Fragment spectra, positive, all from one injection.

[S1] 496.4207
85.1017(17)[C6H13+] 89.0602(100) 90.0635(5) 97.1016(5)[C7H13+] 133.0860(54) 134.0892(4) 177.1120(17) 283.1748(16)[C12H27O7+] 285.2784(6) 479.3939(16)[C26H55O7+ loss of NH3] 480.3973(6)
ID: Tentatively 3,6,9,12,15,18-Hexaoxadotriacontan-1-ol, CCCCCCCCCCCCCCOCCOCCOCCOCCOCCOCCO or a related isomer (C26H54O7, [M+NH4]+). Likely class: Organooxygen compounds. Confidence 0.59. Retention time: 5.8 min.
Candidates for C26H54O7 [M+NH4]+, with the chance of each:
- 3,6,9,12,15,18-Hexaoxadotriacontan-1-ol, CCCCCCCCCCCCCCOCCOCCOCCOCCOCCOCCO, p=0.59
- something else, p=0.41

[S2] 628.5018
81.0705(9)[C6H9+] 83.0862(8)[C6H11+] 85.0766(4) 85.1017(16)[C6H13+] 87.0445(14)[C4H7O2+] 89.0602(100)[C4H9O2+] 90.0645(5) 93.0703(5)[C7H9+] 95.0860(10)[C7H11+] 97.1026(9) 107.0860(6)[C8H11+] 109.1027(6) 111.0806(4)[C7H11O+] 115.0756(5)[C6H11O2+] 117.0913(14)[C6H13O2+] 121.1013(6) 125.0964(5) 131.0706(4)[C6H11O3+] 133.0859(60)[C6H13O3+] 134.0893(4) 177.1121(21)[C8H17O4+] 283.2679(5) 284.2670(6) 285.2777(7) 329.3044(5)[C20H41O3+] 415.2523(5) 447.3479(6) 611.4750(6)[C32H67O10+ loss of NH3]
ID: Ion formula probably C32H70NO10+. A better scan would help confirm this. Confidence 0.66. Retention time: 5.8 min.
Candidates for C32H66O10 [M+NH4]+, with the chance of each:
- CCCCCCCCCCCCCCOCCOCCOCCOCCOCCOCCOCCOCCOCCO, p=0.30
- something else, p=0.70

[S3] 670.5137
81.0705(6)[C6H9+] 85.0766(7) 85.1026(5) 87.0446(6)[C4H7O2+] 89.0602(21)[C4H9O2+] 95.0870(8) 109.1014(5)[C8H13+] 115.0769(4) 125.0962(5) 133.0861(14)[C6H13O3+] 177.1127(4)[C8H17O4+] 283.2628(100)[C18H35O2+] 284.2661(23)
ID: Tentatively CCCCCCCCCCCCCCCC(=O)OCCOCCOCCOCCOCCOCCOCCOCCOCCO or a related isomer (C34H68O11, [M+NH4]+). Likely class: Fatty Acyls. Confidence 0.51. Retention time: 5.8 min.
Candidates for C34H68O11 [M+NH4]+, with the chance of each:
- CCCCCCCCCCCCCCCC(=O)OCCOCCOCCOCCOCCOCCOCCOCCOCCO, p=0.38
- something else, p=0.62

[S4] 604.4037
81.0705(15)[C6H9+] 83.0496(8)[C5H7O+] 83.0861(18)[C6H11+] 85.1018(14)[C6H13+] 89.0602(26)[C4H9O2+] 95.0860(24)[C7H11+] 97.1016(12)[C7H13+] 101.0601(25)[C5H9O2+] 109.1015(18)[C8H13+] 111.0443(35)[C6H7O2+] 111.0820(10) 123.1185(9) 129.0547(24)[C6H9O3+] 133.0860(16)[C6H13O3+] 147.0671(9) 175.0987(9) 185.0808(61)[C9H13O4+] 203.0912(24)[C9H15O5+] 213.1118(11)[C11H17O4+] 227.1273(9)[C12H19O4+] 313.2734(35)[C19H37O3+] 314.2763(9) 331.1378(18)[C15H23O8+] 441.3204(100)[C25H45O6+] 442.3241(33) 455.3367(20)[C26H47O6+] 469.3535(13)[C27H49O6+] 509.4041(17)
ID: Ion formula probably C31H58NO10+. Retention time: 5.8 min.

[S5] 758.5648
81.0705(8)[C6H9+] 83.0861(4)[C6H11+] 85.0766(9) 85.1019(5)[C6H13+] 87.0446(11)[C4H7O2+] 89.0602(26)[C4H9O2+] 95.0860(8)[C7H11+] 97.1026(5) 107.0871(4) 109.1028(5) 115.1133(4) 117.0912(6)[C6H13O2+] 125.0961(4) 133.0859(15)[C6H13O3+] 173.1322(8)[C13H17+] 173.1536(6)[C10H21O2+] 177.1123(4)[C8H17O4+] 227.1279(6)[C12H19O4+] 283.2628(100)[C18H35O2+] 284.2663(22)
ID: Tentatively CCCCCCCCCCCCCCCC(=O)OCCOCCOCCOCCOCCOCCOCCOCCOCCOCCOCCO or a related isomer (C38H76O13, [M+NH4]+). Confidence 0.62. Retention time: 5.8 min.
Candidates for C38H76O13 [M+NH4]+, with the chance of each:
- CCCCCCCCCCCCCCCC(=O)OCCOCCOCCOCCOCCOCCOCCOCCOCCOCCOCCO, p=0.62
- something else, p=0.38

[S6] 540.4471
83.0861(4)[C6H11+] 85.1017(16)[C6H13+] 87.0446(5)[C4H7O2+] 89.0602(100) 90.0635(5) 97.1016(5)[C7H13+] 117.0913(6)[C6H13O2+] 133.0860(56) 134.0894(4) 177.1121(17) 285.2782(6)[C18H37O2+] 327.2011(10)[C14H31O8+] 329.3046(4) 523.4201(12)[C28H59O8+ loss of NH3] 524.4244(5)
ID: Tentatively CCCCCCCCCCCCCCOCCOCCOCCOCCOCCOCCOCCO or a related isomer (C28H58O8, [M+NH4]+). Likely class: Organooxygen compounds. Confidence 0.53. Retention time: 5.8 min.
Candidates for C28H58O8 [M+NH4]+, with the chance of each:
- CCCCCCCCCCCCCCOCCOCCOCCOCCOCCOCCOCCO, p=0.53
- something else, p=0.47

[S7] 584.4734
83.0860(4)[C6H11+] 85.1017(17)[C6H13+] 87.0445(5)[C4H7O2+] 89.0602(100)[C4H9O2+] 90.0634(5) 97.1016(5)[C7H13+] 117.0912(7)[C6H13O2+] 133.0859(59)[C6H13O3+] 134.0893(5) 177.1120(21)[C8H17O4+] 285.2784(7)[C18H37O2+] 371.2270(6)[C16H35O9+] 567.4467(9)[C30H63O9+ loss of NH3]
ID: Tentatively CCCCCCCCCCCCCCOCCOCCOCCOCCOCCOCCOCCOCCO or a related isomer (C30H62O9, [M+NH4]+). Likely class: Organooxygen compounds. Confidence 0.65. Retention time: 5.8 min.
Candidates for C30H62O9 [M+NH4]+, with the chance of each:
- CCCCCCCCCCCCCCOCCOCCOCCOCCOCCOCCOCCOCCO, p=0.65
- something else, p=0.35

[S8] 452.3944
85.1017(18)[C6H13+] 89.0602(100) 90.0634(5) 133.0859(61) 134.0892(5) 151.0964(5)[C6H15O4+] 177.1120(12) 239.1486(26)[C10H23O6+] 435.3679(22)[C24H51O6+ loss of NH3] 436.3713(8)
ID: Tentatively CCCCCCCCCCCCCCOCCOCCOCCOCCOCCO or a related isomer (C24H50O6, [M+NH4]+). Confidence 0.55. Retention time: 5.8 min.
Candidates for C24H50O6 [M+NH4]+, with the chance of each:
- CCCCCCCCCCCCCCOCCOCCOCCOCCOCCO, p=0.55
- something else, p=0.45

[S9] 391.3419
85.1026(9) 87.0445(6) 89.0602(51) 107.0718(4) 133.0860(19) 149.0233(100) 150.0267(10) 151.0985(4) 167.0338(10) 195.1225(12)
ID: Composition C22H47O5+; not identified further. Retention time: 5.8 min.

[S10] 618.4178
81.0704(26)[C6H9+] 83.0861(40)[C6H11+] 85.1018(19)[C6H13+] 87.0446(18)[C4H7O2+] 95.0860(37)[C7H11+] 97.1015(19)[C7H13+] 101.0601(28)[C5H9O2+] 109.1014(28)[C8H13+] 111.0444(39)[C6H7O2+] 111.0806(21)[C7H11O+] 123.1169(17)[C9H15+] 125.0961(24) 129.0548(22)[C6H9O3+] 143.0701(20)[C7H11O3+] 175.0970(28)[C8H15O4+] 185.0807(70)[C9H13O4+] 189.1125(15)[C9H17O4+] 199.0966(25)[C10H15O4+] 203.0912(17)[C9H15O5+] 213.1117(38)[C11H17O4+] 227.1276(24)[C12H19O4+] 313.2731(25)[C19H37O3+] 327.2898(21)[C20H39O3+] 441.3204(20)[C25H45O6+] 455.3365(100)[C26H47O6+] 456.3392(36) 469.3519(40)[C27H49O6+] 470.3559(21)
ID: Ion formula probably C32H60NO10+. Retention time: 5.8 min.

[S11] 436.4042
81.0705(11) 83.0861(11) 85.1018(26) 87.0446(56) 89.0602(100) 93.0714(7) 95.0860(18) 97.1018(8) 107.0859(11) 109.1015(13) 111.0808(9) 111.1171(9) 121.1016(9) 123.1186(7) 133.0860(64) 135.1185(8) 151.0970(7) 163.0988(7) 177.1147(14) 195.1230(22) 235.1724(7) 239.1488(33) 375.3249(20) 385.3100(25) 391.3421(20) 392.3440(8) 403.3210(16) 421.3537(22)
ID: Fragments with one fitting formula: 133.0860 C6H13O3+, 111.1171 C8H15+, 111.0808 C7H11O+, 109.1015 C8H13+, 107.0859 C8H11+, 97.1018 C7H13+, 95.0860 C7H11+, 89.0602 C4H9O2+, 87.0446 C4H7O2+, 85.1018 C6H13+, 83.0861 C6H11+, 81.0705 C6H9+. Often a marker: 133.0860 (polyethylene glycol unit), 89.0602 (polyethylene glycol unit); isomers are possible. Retention time: 5.8 min.

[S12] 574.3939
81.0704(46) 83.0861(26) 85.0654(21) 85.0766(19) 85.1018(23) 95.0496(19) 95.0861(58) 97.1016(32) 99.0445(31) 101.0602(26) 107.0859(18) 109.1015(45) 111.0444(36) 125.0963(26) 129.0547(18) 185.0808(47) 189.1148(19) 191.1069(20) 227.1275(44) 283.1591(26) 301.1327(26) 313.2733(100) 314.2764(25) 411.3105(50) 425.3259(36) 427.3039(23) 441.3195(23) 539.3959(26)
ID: Fragments with one fitting formula: 129.0547 C6H9O3+, 111.0444 C6H7O2+, 109.1015 C8H13+, 107.0859 C8H11+, 101.0602 C5H9O2+, 99.0445 C5H7O2+, 97.1016 C7H13+, 95.0861 C7H11+, 95.0496 C6H7O+, 85.1018 C6H13+, 85.0766 C4H9N2+, 85.0654 C5H9O+, 83.0861 C6H11+, 81.0704 C6H9+. Retention time: 5.8 min.

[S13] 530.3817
81.0705(72)[C6H9+] 83.0863(47)[C6H11+] 85.0663(33) 85.0766(54) 85.1018(27)[C6H13+] 93.0713(25) 95.0497(25)[C6H7O+] 95.0860(100)[C7H11+] 97.1016(44)[C7H13+] 99.0445(31)[C5H7O2+] 101.0612(25) 103.0869(77) 107.0858(32)[C8H11+] 109.0652(26)[C7H9O+] 109.1016(67)[C8H13+] 111.0809(27)[C7H11O+] 119.0872(28) 121.1029(28) 125.0964(37) 126.1030(26) 135.1187(24) 161.1345(24) 165.0912(31)[C10H13O2+] 177.0914(24)[C11H13O2+] 191.1823(34) 313.2738(27)[C19H37O3+] 369.2997(32)[C22H41O4+] 530.3830(52)[precursor]
ID: Ion formula probably C32H52NO5+. A better scan would help confirm this. Confidence 0.88. Retention time: 5.8 min.

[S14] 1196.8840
81.0705(6)[C6H9+] 87.0445(14)[C4H7O2+] 97.0652(8)[C6H9O+] 99.0820(18) 101.0966(10)[C6H13O+] 115.0756(38)[C6H11O2+] 117.0912(100)[C6H13O2+] 118.0948(6) 157.1245(9) 159.1380(6)[C9H19O2+] 175.1354(41)[C12H17N+•] 176.1389(4) 233.1746(15)[C12H25O4+] 447.3466(8)[C28H47O4+]
ID: Ion formula probably C60H126NO21+. Confidence 0.89. Retention time: 5.8 min.

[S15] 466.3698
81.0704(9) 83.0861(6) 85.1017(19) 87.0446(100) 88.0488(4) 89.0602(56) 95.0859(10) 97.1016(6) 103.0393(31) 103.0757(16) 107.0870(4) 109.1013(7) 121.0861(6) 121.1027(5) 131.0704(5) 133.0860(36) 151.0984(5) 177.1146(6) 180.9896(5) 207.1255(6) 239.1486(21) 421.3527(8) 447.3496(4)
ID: Fragments with one fitting formula: 133.0860 C6H13O3+, 131.0704 C6H11O3+, 109.1013 C8H13+, 103.0757 C5H11O2+, 103.0393 C4H7O3+, 97.1016 C7H13+, 95.0859 C7H11+, 89.0602 C4H9O2+, 87.0446 C4H7O2+, 85.1017 C6H13+, 83.0861 C6H11+, 81.0704 C6H9+. Often a marker: 133.0860 (polyethylene glycol unit), 89.0602 (polyethylene glycol unit); isomers are possible. Retention time: 5.7 min.

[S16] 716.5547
81.0705(8)[C6H9+] 83.0869(9) 85.0766(4) 85.1025(17) 87.0446(12)[C4H7O2+] 89.0602(100)[C4H9O2+] 95.0870(8) 97.1016(9)[C7H13+] 107.0858(4)[C8H11+] 109.1014(7)[C8H13+] 111.1182(4) 117.0911(11)[C6H13O2+] 125.0961(8) 131.0705(4)[C6H11O3+] 133.0860(57)[C6H13O3+] 177.1121(20)[C8H17O4+] 189.1148(5) 227.1273(7)[C12H19O4+] 285.2786(5)[C18H37O2+] 447.3463(5) 619.4388(11) 699.5261(4)[C36H75O12+ loss of NH3]
ID: Tentatively CCCCCCCCCCCCCCOCCOCCOCCOCCOCCOCCOCCOCCOCCOCCOCCO or a related isomer (C36H74O12, [M+NH4]+). Likely class: Organooxygen compounds. Confidence 0.65. Retention time: 5.8 min.
Candidates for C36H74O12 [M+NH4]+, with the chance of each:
- CCCCCCCCCCCCCCOCCOCCOCCOCCOCCOCCOCCOCCOCCOCCOCCO, p=0.65
- something else, p=0.35

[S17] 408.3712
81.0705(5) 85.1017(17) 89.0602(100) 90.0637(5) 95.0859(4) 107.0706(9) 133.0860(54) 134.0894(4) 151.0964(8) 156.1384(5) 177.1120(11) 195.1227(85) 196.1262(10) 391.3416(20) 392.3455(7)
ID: Fragments with one fitting formula: 133.0860 C6H13O3+, 107.0706 C4H11O3+, 89.0602 C4H9O2+, 85.1017 C6H13+, 81.0705 C6H9+. Often a marker: 133.0860 (polyethylene glycol unit), 89.0602 (polyethylene glycol unit); isomers are possible. Retention time: 5.8 min.

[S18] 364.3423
81.0712(10) 83.0869(7) 85.1018(22)[C6H13+] 89.0602(100) 95.0869(8) 97.1028(6) 98.9854(7) 107.0716(7) 107.0871(7) 109.0661(6) 109.1017(11)[C8H13+] 110.0728(12) 112.0886(7) 133.0859(29) 151.0965(96)[C6H15O4+] 152.1008(5) 303.2356(5) 347.3150(14)[C20H43O4+ loss of NH3]
ID: Tentatively 2-[2-(2-tetradecoxyethoxy)ethoxy]ethanol, CCCCCCCCCCCCCCOCCOCCOCCO or a related isomer (C20H42O4, [M+NH4]+). Likely class: Organooxygen compounds. Confidence 0.58. Retention time: 5.8 min.
Candidates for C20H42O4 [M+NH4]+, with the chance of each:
- 2-[2-(2-tetradecoxyethoxy)ethoxy]ethanol, CCCCCCCCCCCCCCOCCOCCOCCO, p=0.58
- something else, p=0.42

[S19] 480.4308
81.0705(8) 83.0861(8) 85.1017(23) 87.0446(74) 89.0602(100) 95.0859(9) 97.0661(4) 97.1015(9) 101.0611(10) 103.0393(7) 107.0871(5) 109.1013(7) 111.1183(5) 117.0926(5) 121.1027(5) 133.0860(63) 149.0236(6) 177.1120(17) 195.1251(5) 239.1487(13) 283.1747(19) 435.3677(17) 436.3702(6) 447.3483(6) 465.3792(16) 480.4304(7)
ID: Fragments with one fitting formula: 133.0860 C6H13O3+, 109.1013 C8H13+, 103.0393 C4H7O3+, 97.1015 C7H13+, 95.0859 C7H11+, 89.0602 C4H9O2+, 87.0446 C4H7O2+, 85.1017 C6H13+, 83.0861 C6H11+, 81.0705 C6H9+. Often a marker: 133.0860 (polyethylene glycol unit), 89.0602 (polyethylene glycol unit); isomers are possible. Retention time: 5.8 min.

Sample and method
Listed for the study as a whole: Homo sapiens, environmental samples
Mass spectrometer: Orbitrap (Q-Exactive)
Study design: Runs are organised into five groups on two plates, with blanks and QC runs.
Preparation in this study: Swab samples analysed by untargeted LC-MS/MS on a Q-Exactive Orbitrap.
Sample: material: swab
